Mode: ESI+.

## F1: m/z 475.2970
{"peak_list": [[120.0808, 0.090], [251.0467, 0.729, "C12H12O4P+"], [307.0755, 0.039], [307.1088, 0.602, "C16H20O4P+ (C12H24 lost)"], [331.0386, 0.030], [363.1721, 1.000, "C20H28O4P+ (C8H16 lost)"], [419.2327, 0.134]]}
Annotation: Tentatively bis(2,4-ditert-butylphenyl) hydrogen phosphate, CC(C)(C)c1ccc(OP(=O)(O)Oc2ccc(C(C)(C)C)cc2C(C)(C)C)c(C(C)(C)C)c1 (C28H43O4P, [M+H]+). Class: Organic phosphoric acids and derivatives. Confidence 0.59. Elutes at 338 s.
Possible structures for C28H43O4P [M+H]+ (probability): bis(2,4-ditert-butylphenyl) hydrogen phosphate, CC(C)(C)c1ccc(OP(=O)(O)Oc2ccc(C(C)(C)C)cc2C(C)(C)C)c(C(C)(C)C)c1 59%; something else 41%

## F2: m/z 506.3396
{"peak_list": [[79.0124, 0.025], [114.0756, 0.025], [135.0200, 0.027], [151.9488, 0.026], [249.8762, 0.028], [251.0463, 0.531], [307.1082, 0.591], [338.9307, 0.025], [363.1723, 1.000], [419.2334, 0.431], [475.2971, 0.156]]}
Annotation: Ranked ion formulas (unconfirmed): C29H49NO4P+ (82% of fragment height). Top candidate: [M+H]+ of C29H48NO4P. If C29H49NO4P+: fragment formulas: 475.2971 C28H44O4P+, 419.2334 C24H36O4P+, 363.1723 C20H28O4P+, 307.1082 C16H20O4P+, 251.0463 C12H12O4P+. Neutral losses: CH5N to 475.2971. Elutes at 339 s.

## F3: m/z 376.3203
{"peak_list": [[121.0649, 0.961, "C8H9O+"], [138.0912, 0.346, "C8H12NO+"], [376.3196, 1.000, "C24H42NO2+ precursor"]]}
Annotation: Likely N-[2-(4-hydroxyphenyl)ethyl]hexadecanamide, CCCCCCCCCCCCCCCC(=O)NCCc1ccc(O)cc1 or a close isomer (C24H41NO2, [M+H]+). Class: Phenols. Confidence 0.85. Elutes at 340 s.
Possible structures for C24H41NO2 [M+H]+ (probability): N-[2-(4-hydroxyphenyl)ethyl]hexadecanamide, CCCCCCCCCCCCCCCC(=O)NCCc1ccc(O)cc1 49%; something else 51%

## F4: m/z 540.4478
{"peak_list": [[85.1014, 0.174, "C6H13+"], [87.0440, 0.046, "C4H7O2+"], [89.0598, 1.000], [97.1012, 0.039], [111.1171, 0.025], [117.0916, 0.029], [133.0859, 0.608], [177.1120, 0.206], [203.2570, 0.032], [221.1390, 0.025], [254.2468, 0.103, "C16H32NO+"], [282.2794, 0.138, "C18H36NO+"], [285.2771, 0.038], [327.2019, 0.055, "C14H31O8+"], [418.4617, 0.035], [428.3199, 0.030], [522.8051, 0.029], [523.4210, 0.113, "C28H59O8+ (NH3 lost)"]]}
Annotation: [M+NH4]+ of C28H58O8; a weak lead is CCCCCCCCCCCCCCOCCOCCOCCOCCOCCOCCOCCO or something close to it. Class: Organooxygen compounds. Confidence 0.55. Elutes at 342 s.
Possible structures for C28H58O8 [M+NH4]+ (probability): CCCCCCCCCCCCCCOCCOCCOCCOCCOCCOCCOCCO 55%; something else 45%

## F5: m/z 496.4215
{"peak_list": [[85.1014, 0.229, "C6H13+"], [86.0551, 0.024], [89.0597, 1.000], [97.1012, 0.025], [99.9094, 0.021], [111.1174, 0.025], [117.0903, 0.027], [133.0858, 0.615], [177.1119, 0.172], [283.1750, 0.213, "C12H27O7+"], [285.2781, 0.086], [304.0806, 0.027], [351.0031, 0.023], [394.7847, 0.024], [446.9271, 0.029], [479.3925, 0.290, "C26H55O7+ (NH3 lost)"]]}
Annotation: [M+NH4]+ of C26H54O7; a weak lead is 3,6,9,12,15,18-Hexaoxadotriacontan-1-ol, CCCCCCCCCCCCCCOCCOCCOCCOCCOCCOCCO or something close to it. Class: Organooxygen compounds. Confidence 0.59. Elutes at 342 s.
Possible structures for C26H54O7 [M+NH4]+ (probability): 3,6,9,12,15,18-Hexaoxadotriacontan-1-ol, CCCCCCCCCCCCCCOCCOCCOCCOCCOCCOCCO 59%; something else 41%

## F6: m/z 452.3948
{"peak_list": [[83.0855, 0.030], [85.1014, 0.181, "C6H13+"], [89.0598, 1.000], [97.1012, 0.032], [117.0909, 0.020], [133.0859, 0.553], [149.0236, 0.179], [151.0973, 0.022], [177.1118, 0.095], [195.1226, 0.029], [239.1492, 0.188, "C10H23O6+"], [435.3686, 0.269, "C24H51O6+ (NH3 lost)"]]}
Annotation: [M+NH4]+ of C24H50O6; a weak lead is CCCCCCCCCCCCCCOCCOCCOCCOCCOCCO or something close to it. Class: Organooxygen compounds. Confidence 0.54. Elutes at 342 s.
Possible structures for C24H50O6 [M+NH4]+ (probability): CCCCCCCCCCCCCCOCCOCCOCCOCCOCCO 54%; something else 46%

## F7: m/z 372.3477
{"peak_list": [[88.0758, 0.468, "C4H10NO+"], [106.0863, 1.000, "C4H12NO2+"], [311.2938, 0.203, "C20H39O2+ (C2H7NO lost)"], [354.3366, 0.046, "C22H44NO2+ (H2O lost)"], [372.3472, 0.186, "C22H46NO3+ precursor"]]}
Annotation: Likely N,N-bis(2-hydroxyethyl)octadecanamide, CCCCCCCCCCCCCCCCCC(=O)N(CCO)CCO or a close isomer (C22H45NO3, [M+H]+). Class: Fatty Acyls. Confidence 0.77. Elutes at 343 s.
Possible structures for C22H45NO3 [M+H]+ (probability): N,N-bis(2-hydroxyethyl)octadecanamide, CCCCCCCCCCCCCCCCCC(=O)N(CCO)CCO 77%; something else 23%

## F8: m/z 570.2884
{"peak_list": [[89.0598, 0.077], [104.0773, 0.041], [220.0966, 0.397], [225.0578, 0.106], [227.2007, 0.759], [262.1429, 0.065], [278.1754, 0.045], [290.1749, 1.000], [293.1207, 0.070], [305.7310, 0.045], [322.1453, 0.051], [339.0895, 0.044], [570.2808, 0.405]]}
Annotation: Ranked ion formulas (unconfirmed): C32H44NO6S+ (91% of fragment height). Low-mass fragments fit 89.0598 C4H9O2+. Elutes at 343 s.

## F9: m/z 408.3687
{"peak_list": [[83.0857, 0.036], [85.1013, 0.129, "C6H13+"], [89.0598, 1.000], [107.0700, 0.035], [133.0859, 0.413], [151.0968, 0.090, "C6H15O4+"], [177.1118, 0.081], [195.1228, 0.376, "C8H19O5+"], [285.2776, 0.020], [391.3426, 0.375, "C22H47O5+ (NH3 lost)"]]}
Annotation: [M+NH4]+ of C22H46O5; a weak lead is 2-[2-[2-(2-tetradecoxyethoxy)ethoxy]ethoxy]ethanol, CCCCCCCCCCCCCCOCCOCCOCCOCCO or something close to it. Class: Organooxygen compounds. Confidence 0.69. Elutes at 343 s.
Possible structures for C22H46O5 [M+NH4]+ (probability): 2-[2-[2-(2-tetradecoxyethoxy)ethoxy]ethoxy]ethanol, CCCCCCCCCCCCCCOCCOCCOCCOCCO 69%; something else 31%

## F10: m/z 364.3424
{"peak_list": [[85.1013, 0.155, "C6H13+"], [89.0598, 1.000], [97.1010, 0.024], [107.0702, 0.059, "C4H11O3+"], [133.0858, 0.276], [151.0966, 0.715, "C6H15O4+"], [347.3153, 0.178, "C20H43O4+ (NH3 lost)"]]}
Annotation: [M+NH4]+ of C20H42O4; a weak lead is 2-[2-(2-tetradecoxyethoxy)ethoxy]ethanol, CCCCCCCCCCCCCCOCCOCCOCCO or something close to it. Class: Organooxygen compounds. Confidence 0.61. Elutes at 343 s.
Possible structures for C20H42O4 [M+NH4]+ (probability): 2-[2-(2-tetradecoxyethoxy)ethoxy]ethanol, CCCCCCCCCCCCCCOCCOCCOCCO 61%; something else 39%

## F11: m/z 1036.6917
{"peak_list": [[84.0444, 0.229, "C4H6NO+"], [86.0966, 1.000, "C5H12N+"], [102.0554, 0.059, "C4H8NO2+"], [130.0505, 0.057, "C5H8NO3+"], [183.1139, 0.063], [199.1799, 0.306, "C11H23N2O+"], [201.1239, 0.238, "C9H17N2O3+"], [227.1752, 0.273, "C12H23N2O2+"], [229.1193, 0.123], [296.1980, 0.101, "C15H26N3O3+"], [328.1884, 0.104, "C16H22N7O+"], [342.2656, 0.046], [352.2500, 0.192, "C21H30N5+"], [370.2593, 0.218], [441.2726, 0.118], [483.3440, 0.052], [596.4271, 0.055], [685.4498, 0.166]]}
Annotation: Ion C53H94N7O13+, likely [M+H]+ of C53H93N7O13; structure open. Class: Peptidomimetics. Confidence 0.99. Elutes at 345 s.
Possible structures for C53H93N7O13 [M+H]+ (probability): Surfactin C, CC(C)CCCCCCCCCC1CC(O)=NC(CCC(=O)O)C(O)=NC(CC(C)C)C(O)=NC(CC(C)C)C(O)=NC(C(C)C)C(O)=NC(CC(=O)O)C(O)=NC(CC(C)C)C(O)=NC(CC(C)C)C(=O)O1 30%; CCCCCCCCCCCCC1CC(=O)NC(CCC(=O)O)C(=O)NC(CC(C)C)C(=O)NC(CC(C)C)C(=O)NC(C(C)C)C(=O)NC(CC(=O)O)C(=O)NC(CC(C)C)C(=O)NC(CC(C)C)C(=O)O1 15%; CC(C)CCCCCCCCCCC1OC(=O)C(CC(C)C)NC(=O)C(CC(C)C)NC(=O)C(CC(=O)O)NC(=O)C(C(C)C)NC(=O)C(CC(C)C)NC(=O)C(CC(C)C)NC(=O)C(CCC(=O)O)NC1=O 7%; CCC(C)CCCCCCCCC1CC(O)=NC(CCC(=O)O)C(O)=NC(CC(C)C)C(O)=NC(CC(C)C)C(O)=NC(C(C)C)C(O)=NC(CC(=O)O)C(O)=NC(CC(C)C)C(O)=NC(CC(C)C)C(=O)O1 6%; CCC(C)CCCCCCCCC1CC(=O)NC(CCC(=O)O)C(=O)NC(CC(C)C)C(=O)NC(CC(C)C)C(=O)NC(C(C)C)C(=O)NC(CC(=O)O)C(=O)NC(CC(C)C)C(=O)NC(C(C)CC)C(=O)O1 5%; something else 37%

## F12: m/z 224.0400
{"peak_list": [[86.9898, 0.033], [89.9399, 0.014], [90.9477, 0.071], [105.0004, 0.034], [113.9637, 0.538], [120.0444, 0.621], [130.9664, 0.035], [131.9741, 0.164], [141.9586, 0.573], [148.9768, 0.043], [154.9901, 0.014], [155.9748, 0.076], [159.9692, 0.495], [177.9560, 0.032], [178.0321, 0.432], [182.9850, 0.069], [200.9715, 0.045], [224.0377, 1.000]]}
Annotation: Reads as inorganic or metal-containing ion. Confidence 0.80. Elutes at 346 s.

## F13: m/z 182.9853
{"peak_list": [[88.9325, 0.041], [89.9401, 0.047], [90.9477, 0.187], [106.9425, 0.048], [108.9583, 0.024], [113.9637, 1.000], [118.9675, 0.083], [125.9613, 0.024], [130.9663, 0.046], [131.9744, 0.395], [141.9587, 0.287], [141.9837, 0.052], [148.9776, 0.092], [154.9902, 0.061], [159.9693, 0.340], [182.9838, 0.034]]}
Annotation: Reads as inorganic or metal-containing ion. Confidence 0.80. Elutes at 346 s.

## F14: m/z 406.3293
{"peak_list": [[164.9564, 0.018], [172.8422, 0.018], [283.2621, 0.107, "C18H35O2+ (C5H10NNaO lost)"], [360.3244, 0.885, "C22H43NNaO+ (CH2O2 lost)"], [406.3289, 1.000, "C23H45NNaO3+ precursor"]]}
Annotation: Ion C23H45NNaO3+, likely [M+Na]+ of C23H45NO3; structure open. Confidence 0.71. Elutes at 347 s.
Possible structures for C23H45NO3 [M+Na]+ (probability): Serinolamide A, CCCCCCCCCCCCCC=CCCC(=O)N(C)C(CO)COC 28%; 11-(dodecanoylamino)undecanoic acid, CCCCCCCCCCCC(=O)NCCCCCCCCCCC(=O)O 4%; something else 68%

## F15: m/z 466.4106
{"peak_list": [[83.0853, 0.031], [85.1014, 0.174, "C6H13+"], [89.0598, 1.000], [97.1015, 0.063, "C7H13+"], [102.9303, 0.033], [133.0859, 0.679], [172.8683, 0.034], [177.1122, 0.050], [186.8661, 0.032], [194.8783, 0.033], [239.1269, 0.032], [239.1487, 0.267, "C10H23O6+"], [269.8291, 0.035], [299.2946, 0.039], [449.3819, 0.294, "C25H53O6+ (NH3 lost)"]]}
Annotation: [M+NH4]+ of C25H52O6; a weak lead is CCCCCCCCCCCCCCCOCCOCCOCCOCCOCCO or something close to it. Class: Organooxygen compounds. Confidence 0.52. Elutes at 349 s.
Possible structures for C25H52O6 [M+NH4]+ (probability): CCCCCCCCCCCCCCCOCCOCCOCCOCCOCCO 52%; something else 48%

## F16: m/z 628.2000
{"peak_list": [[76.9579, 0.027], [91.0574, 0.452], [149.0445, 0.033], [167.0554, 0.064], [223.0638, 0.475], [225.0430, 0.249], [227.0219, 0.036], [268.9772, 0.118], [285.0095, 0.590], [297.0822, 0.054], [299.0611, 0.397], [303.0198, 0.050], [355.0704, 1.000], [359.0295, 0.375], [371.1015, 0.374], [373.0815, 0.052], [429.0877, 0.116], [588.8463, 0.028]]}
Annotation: Reads as siloxane background ion. Confidence 0.95. Elutes at 351 s.

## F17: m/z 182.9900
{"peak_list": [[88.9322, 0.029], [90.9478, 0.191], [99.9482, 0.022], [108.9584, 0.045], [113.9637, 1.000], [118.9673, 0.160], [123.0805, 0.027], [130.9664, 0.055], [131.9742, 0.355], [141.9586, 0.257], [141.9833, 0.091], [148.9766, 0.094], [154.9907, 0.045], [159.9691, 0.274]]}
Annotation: Reads as inorganic or metal-containing ion. Confidence 0.80. Elutes at 357 s.

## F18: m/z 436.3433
{"peak_list": [[89.0598, 0.188], [133.0854, 0.069], [149.0234, 1.000, "C8H5O3+"], [167.0336, 0.172, "C8H7O4+"], [168.1331, 0.037], [270.1635, 0.043], [292.1059, 0.048], [315.3652, 0.037], [377.2845, 0.041], [406.2584, 0.041], [419.3748, 0.084]]}
Annotation: Ion C26H46NO4+, likely [M+NH4]+ of C26H42O4; structure open. Class: Benzene and substituted derivatives. Confidence 0.79. Elutes at 357 s.
Possible structures for C26H42O4 [M+NH4]+ (probability): Dinonyl phthalate, CCCCCCCCCOC(=O)c1ccccc1C(=O)OCCCCCCCCC 10%; dinonan-2-yl benzene-1,3-dicarboxylate, CCCCCCCC(C)OC(=O)c1cccc(C(=O)OC(C)CCCCCCC)c1 3%; Di(2,6-dimethyl-4-heptyl) phthalate, CC(C)CC(CC(C)C)OC(=O)c1ccccc1C(=O)OC(CC(C)C)CC(C)C 3%; something else 84%

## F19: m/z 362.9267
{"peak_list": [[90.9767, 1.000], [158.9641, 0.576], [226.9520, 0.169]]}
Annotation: Reads as salt cluster ion (C5H5O10Na6+). Confidence 0.94. Elutes at 383 s.

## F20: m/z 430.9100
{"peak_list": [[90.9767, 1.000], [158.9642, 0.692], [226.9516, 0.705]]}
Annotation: Reads as inorganic or metal-containing ion. Confidence 0.80. Elutes at 384 s.

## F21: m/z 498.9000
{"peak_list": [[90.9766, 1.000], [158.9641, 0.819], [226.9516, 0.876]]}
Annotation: Reads as salt cluster ion (C7H3O10F6Na6+). Confidence 0.96. Elutes at 389 s.

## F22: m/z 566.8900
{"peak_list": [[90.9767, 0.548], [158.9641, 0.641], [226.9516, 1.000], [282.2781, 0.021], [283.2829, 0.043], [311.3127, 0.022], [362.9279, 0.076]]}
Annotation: Reads as inorganic or metal-containing ion. Confidence 0.80. Elutes at 405 s.

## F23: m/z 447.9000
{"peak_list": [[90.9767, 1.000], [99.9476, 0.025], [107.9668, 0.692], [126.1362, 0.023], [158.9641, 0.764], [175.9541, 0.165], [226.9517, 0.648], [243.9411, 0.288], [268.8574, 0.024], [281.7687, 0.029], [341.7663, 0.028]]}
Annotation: Reads as inorganic or metal-containing ion. Confidence 0.80. Elutes at 406 s.

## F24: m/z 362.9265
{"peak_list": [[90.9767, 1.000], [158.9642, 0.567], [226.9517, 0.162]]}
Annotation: Reads as salt cluster ion (C5H5O10Na6+). Confidence 0.94. Elutes at 408 s.

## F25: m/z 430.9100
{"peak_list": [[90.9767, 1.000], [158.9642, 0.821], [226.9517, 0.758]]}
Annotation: Reads as inorganic or metal-containing ion. Confidence 0.80. Elutes at 409 s.

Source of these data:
The study covers: Pseudomonas, Bacillus
Mass spectrometer: Q Exactive
Medium: LB
Time: 96 hours
Title: Pseud Bac timecourse
Repository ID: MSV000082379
